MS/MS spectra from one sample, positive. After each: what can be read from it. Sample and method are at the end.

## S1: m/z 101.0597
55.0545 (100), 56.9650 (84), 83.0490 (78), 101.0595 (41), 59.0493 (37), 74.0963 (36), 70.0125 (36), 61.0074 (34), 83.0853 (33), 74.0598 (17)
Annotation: Ion formula C5H9O2+; adduct and structure open. May be an in-source fragment. Observed at 7.9 min.

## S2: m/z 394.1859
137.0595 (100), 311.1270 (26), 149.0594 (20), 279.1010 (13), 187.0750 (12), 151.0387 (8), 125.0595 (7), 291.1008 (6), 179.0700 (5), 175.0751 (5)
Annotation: Ion formula probably C20H28NO7+. Confidence 0.80. Observed at 7.9 min.
Assigned peaks: m/z 125.0595 C7H9O2+; m/z 137.0595 C8H9O2+; m/z 149.0594 C9H9O2+; m/z 151.0387 C8H7O3+; m/z 175.0751 C11H11O2+; m/z 179.0700 C10H11O3+; m/z 187.0750 C12H11O2+; m/z 279.1010 C18H15O3+ (loss of C2H13NO4); m/z 291.1008 C19H15O3+ (loss of CH13NO4); m/z 311.1270 C19H19O4+ (loss of CH9NO3)

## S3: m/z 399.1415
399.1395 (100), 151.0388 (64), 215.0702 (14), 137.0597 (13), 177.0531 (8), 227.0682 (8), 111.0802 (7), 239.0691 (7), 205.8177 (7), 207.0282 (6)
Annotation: C20H24NaO7+; most likely C20H24O7 as [M+Na]+. No structure assigned. This ion alone may not settle the call. Confidence 0.79. Observed at 7.9 min.
Assigned peaks: m/z 111.0802 C7H11O+; m/z 137.0597 C8H9O2+; m/z 151.0388 C8H7O3+; m/z 207.0282 C10H7O5+ (loss of C10H17NaO2); m/z 215.0702 C13H11O3+ (loss of C7H13NaO4); m/z 399.1395 precursor

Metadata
Listed for the study as a whole: Bacteria, Fungi
MS platform: Q Exactive Plus
Preparation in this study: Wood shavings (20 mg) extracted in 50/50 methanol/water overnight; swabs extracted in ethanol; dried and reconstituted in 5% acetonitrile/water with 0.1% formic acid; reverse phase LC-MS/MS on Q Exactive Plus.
Method: reverse phase LC-MS/MS, Q Exactive Plus
Material: wood shavings extract
Extract: 50% methanol soak
Data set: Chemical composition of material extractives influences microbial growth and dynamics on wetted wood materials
